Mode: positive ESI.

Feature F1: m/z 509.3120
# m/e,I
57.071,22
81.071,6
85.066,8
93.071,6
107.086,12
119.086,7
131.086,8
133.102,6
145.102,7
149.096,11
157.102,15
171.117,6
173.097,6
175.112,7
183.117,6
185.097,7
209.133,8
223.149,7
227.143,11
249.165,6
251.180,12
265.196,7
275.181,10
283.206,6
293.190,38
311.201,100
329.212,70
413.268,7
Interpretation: C28H45O8+; most likely C28H44O8 as [M+H]+. No structure assigned. Class: Steroids and steroid derivatives. It comes off at 3.9 min.
Peak assignments: 413.268 C26H37O4+ loss of C2H8O4; 329.212 C21H29O3+; 283.206 C20H27O+; 275.181 C21H23+; 265.196 C20H25+; 251.180 C19H23+; 249.165 C19H21+; 227.143 C16H19O+; 223.149 C17H19+; 209.133 C16H17+; 185.097 C13H13O+; 183.117 C14H15+; 175.112 C12H15O+; 173.097 C12H13O+; 171.117 C13H15+; 157.102 C12H13+; 149.096 C10H13O+; 145.102 C11H13+; 131.086 C10H11+; 119.086 C9H11+; 107.086 C8H11+; 93.071 C7H9+; 85.066 C5H9O+; 81.071 C6H9+; 57.071 C4H9+

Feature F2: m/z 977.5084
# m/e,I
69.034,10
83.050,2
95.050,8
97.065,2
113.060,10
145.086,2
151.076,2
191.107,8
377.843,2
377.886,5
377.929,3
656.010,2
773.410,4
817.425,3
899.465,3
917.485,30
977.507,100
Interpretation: Best ion formula, uncertain: C49H78NaO18+. It comes off at 4.1 min.
Chance of each structure for C49H78O18 [M+Na]+: CC=C(C)C(=O)OC(C)C1(O)CCC2(O)C3(O)CC=C4CC(OC5CC(OC)C(OC6CC(OC)C(OC7OC(C)C(O)C(OC)C7O)C(C)O6)C(C)O5)CCC4(C)C3CC(OC(C)=O)C12C (29%); COC1CC(OC2C(O)CC(OC3C(O)CC(OC4C(C)OC(OC5CCC6(C)C(=CCC7(O)C6CC(OC(C)=O)C6(C)C(C(C)=O)CCC76O)C5)CC4OC)OC3C)OC2C)OC(C)C1O (12%); COC1CC(OC2C(O)CC(OC3C(O)CC(OC4C(C)OC(OC5CCC6(C)C(=CCC7C6CC(OC(C)=O)C6(C)C(O)(C(C)=O)CCC76O)C5)CC4OC)OC3C)OC2C)OC(C)C1O (10%); other (49%)
Peak assignments: 977.507 precursor; 899.465 C43H72NaO18+ loss of C6H6; 191.107 C12H15O2+; 151.076 C9H11O2+; 145.086 C7H13O3+; 113.060 C6H9O2+; 97.065 C6H9O+; 95.050 C6H7O+; 83.050 C5H7O+; 69.034 C4H5O+

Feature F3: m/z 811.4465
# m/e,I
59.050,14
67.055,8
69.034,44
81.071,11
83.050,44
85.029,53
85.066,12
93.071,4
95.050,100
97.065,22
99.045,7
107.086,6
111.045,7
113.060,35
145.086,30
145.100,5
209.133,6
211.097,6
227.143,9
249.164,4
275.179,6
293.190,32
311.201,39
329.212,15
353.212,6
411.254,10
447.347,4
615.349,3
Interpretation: C42H67O15+; most likely C42H66O15 as [M+H]+. No structure assigned. Class: Steroids and steroid derivatives. It comes off at 4.1 min.
Peak assignments: 411.254 C26H35O4+; 353.212 C23H29O3+; 329.212 C21H29O3+; 311.201 C21H27O2+; 293.190 C21H25O+; 275.179 C21H23+; 227.143 C16H19O+; 211.097 C11H15O4+; 209.133 C16H17+; 145.086 C7H13O3+; 113.060 C6H9O2+; 111.045 C6H7O2+; 107.086 C8H11+; 99.045 C5H7O2+; 97.065 C6H9O+; 95.050 C6H7O+; 85.066 C5H9O+; 85.029 C4H5O2+; 83.050 C5H7O+; 81.071 C6H9+; 69.034 C4H5O+; 67.055 C5H7+; 59.050 C3H7O+

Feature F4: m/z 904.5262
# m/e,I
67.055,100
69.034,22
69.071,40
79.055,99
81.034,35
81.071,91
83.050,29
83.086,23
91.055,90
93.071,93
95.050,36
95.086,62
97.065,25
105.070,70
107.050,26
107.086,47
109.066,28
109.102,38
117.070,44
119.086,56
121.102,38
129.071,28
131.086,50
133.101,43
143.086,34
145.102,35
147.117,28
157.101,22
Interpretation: By mass alone: 157.101 C12H13+, 145.102 C11H13+, 143.086 C11H11+, 131.086 C10H11+, 129.071 C10H9+, 119.086 C9H11+, 117.070 C9H9+, 109.102 C8H13+, 109.066 C7H9O+, 107.086 C8H11+, 107.050 C7H7O+, 105.070 C8H9+, 97.065 C6H9O+, 95.086 C7H11+, 95.050 C6H7O+, 93.071 C7H9+, 91.055 C7H7+, 83.086 C6H11+, 83.050 C5H7O+, 81.071 C6H9+, 81.034 C5H5O+, 79.055 C6H7+, 69.071 C5H9+, 69.034 C4H5O+, 67.055 C5H7+. Formula: undetermined. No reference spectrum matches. It comes off at 4.2 min.

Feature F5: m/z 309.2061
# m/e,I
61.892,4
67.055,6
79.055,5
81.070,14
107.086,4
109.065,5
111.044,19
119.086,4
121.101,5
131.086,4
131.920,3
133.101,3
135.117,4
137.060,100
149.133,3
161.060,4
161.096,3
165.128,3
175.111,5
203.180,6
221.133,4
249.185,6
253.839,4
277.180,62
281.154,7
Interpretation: C18H29O4+; most likely C18H28O4 as [M+H]+. No structure assigned. It comes off at 4.2 min.
Peak assignments: 277.180 C17H25O3+ loss of CH4O; 249.185 C16H25O2+ loss of C2H4O2; 203.180 C15H23+; 137.060 C8H9O2+; 135.117 C10H15+; 131.086 C10H11+; 119.086 C9H11+; 111.044 C6H7O2+; 109.065 C7H9O+; 107.086 C8H11+; 81.070 C6H9+; 79.055 C6H7+; 67.055 C5H7+

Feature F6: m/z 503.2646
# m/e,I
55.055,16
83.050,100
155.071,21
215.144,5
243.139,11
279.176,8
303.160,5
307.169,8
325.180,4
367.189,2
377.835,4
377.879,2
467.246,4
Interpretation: Best ion formula, uncertain: C28H39O8+. It comes off at 4.5 min.
Peak assignments: 467.246 C28H35O6+ loss of 2 H2O; 325.180 C21H25O3+; 307.169 C21H23O2+; 303.160 C18H23O4+; 279.176 C20H23O+; 243.139 C16H19O2+; 215.144 C15H19O+; 155.071 C8H11O3+; 83.050 C5H7O+; 55.055 C4H7+

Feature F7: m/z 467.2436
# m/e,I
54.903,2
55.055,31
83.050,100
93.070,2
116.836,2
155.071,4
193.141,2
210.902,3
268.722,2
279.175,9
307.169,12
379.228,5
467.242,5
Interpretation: Best ion formula, uncertain: C28H35O6+. It comes off at 4.5 min.
Peak assignments: 467.242 precursor; 379.228 C25H31O3+ loss of C3H4O3; 307.169 C21H23O2+; 279.175 C20H23O+; 155.071 C8H11O3+; 83.050 C5H7O+; 55.055 C4H7+

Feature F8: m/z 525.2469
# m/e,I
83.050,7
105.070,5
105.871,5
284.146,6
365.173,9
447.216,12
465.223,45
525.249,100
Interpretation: The ion is C28H38NaO8+. Another ion of the same compound would help confirm this. It comes off at 4.5 min.

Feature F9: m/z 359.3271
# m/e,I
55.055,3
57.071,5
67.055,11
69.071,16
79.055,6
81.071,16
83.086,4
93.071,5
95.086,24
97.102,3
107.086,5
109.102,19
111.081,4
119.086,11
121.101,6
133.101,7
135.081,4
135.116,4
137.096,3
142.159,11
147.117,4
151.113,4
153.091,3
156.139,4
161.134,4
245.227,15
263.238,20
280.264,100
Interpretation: Ranked ion formulas (unconfirmed): C20H43N2O3+, score 0.65. The first would be C20H42N2O3 as [M+H]+. Assuming C20H43N2O3+: main product ions: 280.264 C18H34NO+, 263.238 C18H31O+, 245.227 C18H29+, 156.139 C9H18NO+, 151.113 C10H15O+, 142.159 C9H20N+, 119.086 C9H11+, 109.102 C8H13+, 107.086 C8H11+, 95.086 C7H11+, 93.071 C7H9+, 81.071 C6H9+, 79.055 C6H7+, 69.071 C5H9+, 67.055 C5H7+, 57.071 C4H9+. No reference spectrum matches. It comes off at 4.6 min.

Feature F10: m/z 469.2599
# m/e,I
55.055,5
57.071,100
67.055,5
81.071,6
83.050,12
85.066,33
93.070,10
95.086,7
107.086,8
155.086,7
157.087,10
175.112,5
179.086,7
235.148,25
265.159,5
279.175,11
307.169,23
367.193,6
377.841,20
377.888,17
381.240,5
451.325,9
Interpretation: By mass alone: 157.087 C8H13O3+, 155.086 C12H11+, 107.086 C8H11+, 95.086 C7H11+, 93.070 C7H9+, 85.066 C5H9O+, 83.050 C5H7O+, 81.071 C6H9+, 67.055 C5H7+. Formula: undetermined. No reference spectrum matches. It comes off at 4.6 min.

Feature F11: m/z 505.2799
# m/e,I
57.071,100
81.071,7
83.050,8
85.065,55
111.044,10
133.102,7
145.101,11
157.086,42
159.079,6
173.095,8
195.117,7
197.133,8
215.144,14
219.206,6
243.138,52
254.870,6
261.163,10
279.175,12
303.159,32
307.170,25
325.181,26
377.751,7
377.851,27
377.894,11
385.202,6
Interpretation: Best ion formula, uncertain: C28H41O8+. It comes off at 4.6 min.
Peak assignments: 385.202 C23H29O5+; 325.181 C21H25O3+; 303.159 C18H23O4+; 279.175 C20H23O+; 243.138 C16H19O2+; 215.144 C15H19O+; 197.133 C15H17+; 195.117 C15H15+; 157.086 C8H13O3+; 145.101 C11H13+; 111.044 C6H7O2+; 85.065 C5H9O+; 83.050 C5H7O+; 81.071 C6H9+; 57.071 C4H9+

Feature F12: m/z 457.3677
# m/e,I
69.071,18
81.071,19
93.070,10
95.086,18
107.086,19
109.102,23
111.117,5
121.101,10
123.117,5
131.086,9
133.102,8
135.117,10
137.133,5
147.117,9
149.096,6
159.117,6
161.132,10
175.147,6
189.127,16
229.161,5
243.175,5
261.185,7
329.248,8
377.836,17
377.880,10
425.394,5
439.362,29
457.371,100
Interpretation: C30H49O3+; most likely C30H48O3 as [M+H]+. No structure assigned. It comes off at 4.7 min.
Peak assignments: 457.371 precursor; 329.248 C22H33O2+; 261.185 C17H25O2+; 243.175 C17H23O+; 189.127 C13H17O+; 161.132 C12H17+; 159.117 C12H15+; 149.096 C10H13O+; 147.117 C11H15+; 137.133 C10H17+; 135.117 C10H15+; 131.086 C10H11+; 123.117 C9H15+; 111.117 C8H15+; 109.102 C8H13+; 107.086 C8H11+; 95.086 C7H11+; 93.070 C7H9+; 81.071 C6H9+; 69.071 C5H9+

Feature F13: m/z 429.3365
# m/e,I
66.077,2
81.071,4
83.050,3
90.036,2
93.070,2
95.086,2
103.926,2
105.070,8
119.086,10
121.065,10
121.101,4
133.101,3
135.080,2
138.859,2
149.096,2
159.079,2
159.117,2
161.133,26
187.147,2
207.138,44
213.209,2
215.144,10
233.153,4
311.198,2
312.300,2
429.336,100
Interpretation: C28H45O3+; most likely C28H44O3 as [M+H]+. No structure assigned. It comes off at 4.8 min.
Chance of each structure for C28H44O3 [M+H]+: Ergosterol peroxide, CC(C)C(C)C=CC(C)C1CCC2C1(C)CCC1C23C=CC2(CC(O)CCC12C)OO3 (30%); CC(C)(C)COC1C2CCC(C)(C1OC1=C3CC(C)(C)CC34CCCC4C1=O)C2(C)C (5%); other (65%)
Peak assignments: 429.336 precursor; 233.153 C15H21O2+; 215.144 C15H19O+; 161.133 C12H17+; 159.117 C12H15+; 149.096 C10H13O+; 135.080 C9H11O+; 121.065 C8H9O+; 119.086 C9H11+; 105.070 C8H9+; 95.086 C7H11+; 93.070 C7H9+; 83.050 C5H7O+; 81.071 C6H9+

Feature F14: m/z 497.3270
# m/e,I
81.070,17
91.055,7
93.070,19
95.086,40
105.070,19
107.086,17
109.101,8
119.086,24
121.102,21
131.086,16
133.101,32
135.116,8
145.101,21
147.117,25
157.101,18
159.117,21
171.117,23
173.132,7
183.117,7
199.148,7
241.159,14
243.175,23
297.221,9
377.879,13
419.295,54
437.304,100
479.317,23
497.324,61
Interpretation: Precursor loses H2O to 479.317. By mass alone: 173.132 C13H17+, 171.117 C13H15+, 159.117 C12H15+, 157.101 C12H13+, 147.117 C11H15+, 145.101 C11H13+, 131.086 C10H11+, 119.086 C9H11+, 109.101 C8H13+, 107.086 C8H11+, 105.070 C8H9+, 95.086 C7H11+, 93.070 C7H9+, 91.055 C7H7+, 81.070 C6H9+. Formula: undetermined. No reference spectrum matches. It comes off at 5.0 min.

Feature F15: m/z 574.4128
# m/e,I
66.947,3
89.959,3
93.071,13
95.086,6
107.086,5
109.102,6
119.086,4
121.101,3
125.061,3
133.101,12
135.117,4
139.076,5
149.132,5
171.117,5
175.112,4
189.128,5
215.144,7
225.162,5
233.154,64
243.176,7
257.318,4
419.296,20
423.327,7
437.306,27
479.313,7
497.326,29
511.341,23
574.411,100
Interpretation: By mass alone: 171.117 C13H15+, 149.132 C11H17+, 135.117 C10H15+, 119.086 C9H11+, 109.102 C8H13+, 107.086 C8H11+, 95.086 C7H11+, 93.071 C7H9+. Formula: undetermined. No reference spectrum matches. It comes off at 5.3 min.

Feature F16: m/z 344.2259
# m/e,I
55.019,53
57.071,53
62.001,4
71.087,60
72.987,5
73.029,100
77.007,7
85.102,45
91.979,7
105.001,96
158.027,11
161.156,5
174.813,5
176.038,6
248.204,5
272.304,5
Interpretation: C18H34NO3S+; most likely C18H33NO3S as [M+H]+. No structure assigned. It comes off at 5.3 min.
Chance of each structure for C18H33NO3S [M+H]+: CCCCCCCCCCCCOC(=O)CCS(=O)CCC#N (in silico) (15%); other (85%)
Peak assignments: 248.204 C13H30NOS+ loss of C5H4O2; 176.038 C6H10NO3S+; 158.027 C6H8NO2S+; 105.001 C3H5O2S+; 85.102 C6H13+; 77.007 C2H5OS+; 73.029 C3H5O2+; 71.087 C5H11+; 57.071 C4H9+; 55.019 C3H3O+

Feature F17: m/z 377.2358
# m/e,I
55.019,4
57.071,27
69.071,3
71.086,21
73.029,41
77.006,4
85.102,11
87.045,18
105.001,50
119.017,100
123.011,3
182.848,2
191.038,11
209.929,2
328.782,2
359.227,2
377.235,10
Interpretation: C19H37O5S+; most likely C19H36O5S as [M+H]+. No structure assigned. Class: Carboxylic acids and derivatives. It comes off at 5.4 min.
Peak assignments: 377.235 precursor; 191.038 C7H11O4S+; 119.017 C4H7O2S+; 105.001 C3H5O2S+; 87.045 C4H7O2+; 85.102 C6H13+; 77.006 C2H5OS+; 73.029 C3H5O2+; 71.086 C5H11+; 57.071 C4H9+; 55.019 C3H3O+

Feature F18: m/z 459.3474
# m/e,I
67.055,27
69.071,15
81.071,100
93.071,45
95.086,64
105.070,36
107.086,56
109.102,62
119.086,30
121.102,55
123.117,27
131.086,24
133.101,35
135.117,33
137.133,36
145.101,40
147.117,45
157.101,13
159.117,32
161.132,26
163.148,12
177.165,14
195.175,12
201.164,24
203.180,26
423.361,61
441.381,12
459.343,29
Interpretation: C29H47O4+; most likely C29H46O4 as [M+H]+. No structure assigned. Class: Prenol lipids. It comes off at 5.5 min.
Peak assignments: 203.180 C15H23+; 201.164 C15H21+; 195.175 C13H23O+; 177.165 C13H21+; 163.148 C12H19+; 161.132 C12H17+; 159.117 C12H15+; 157.101 C12H13+; 147.117 C11H15+; 145.101 C11H13+; 137.133 C10H17+; 135.117 C10H15+; 131.086 C10H11+; 123.117 C9H15+; 119.086 C9H11+; 109.102 C8H13+; 107.086 C8H11+; 105.070 C8H9+; 95.086 C7H11+; 93.071 C7H9+; 81.071 C6H9+; 69.071 C5H9+; 67.055 C5H7+

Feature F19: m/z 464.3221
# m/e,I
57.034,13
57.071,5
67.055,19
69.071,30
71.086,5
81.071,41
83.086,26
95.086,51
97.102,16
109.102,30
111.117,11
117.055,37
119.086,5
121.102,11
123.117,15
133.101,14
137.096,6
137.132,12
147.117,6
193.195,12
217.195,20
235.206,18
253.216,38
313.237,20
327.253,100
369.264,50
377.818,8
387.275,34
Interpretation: Best ion formula, uncertain: C23H46NO8+. It comes off at 5.5 min.
Peak assignments: 387.275 C21H39O6+ loss of C2H7NO2; 369.264 C21H37O5+ loss of C2H9NO3; 327.253 C19H35O4+; 313.237 C18H33O4+; 253.216 C16H29O2+; 235.206 C16H27O+; 193.195 C14H25+; 147.117 C11H15+; 137.132 C10H17+; 137.096 C9H13O+; 123.117 C9H15+; 119.086 C9H11+; 117.055 C5H9O3+; 111.117 C8H15+; 109.102 C8H13+; 97.102 C7H13+; 95.086 C7H11+; 83.086 C6H11+; 81.071 C6H9+; 71.086 C5H11+; 69.071 C5H9+; 67.055 C5H7+; 57.071 C4H9+; 57.034 C3H5O+

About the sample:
Sample origin: Marsdenia verrucosa
Acquired on: Q Exactive
Material: leaves
Method: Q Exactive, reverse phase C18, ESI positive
Extract: ethyl acetate (100%)
Title: sdiv ecometabolomics toydataset
Accession: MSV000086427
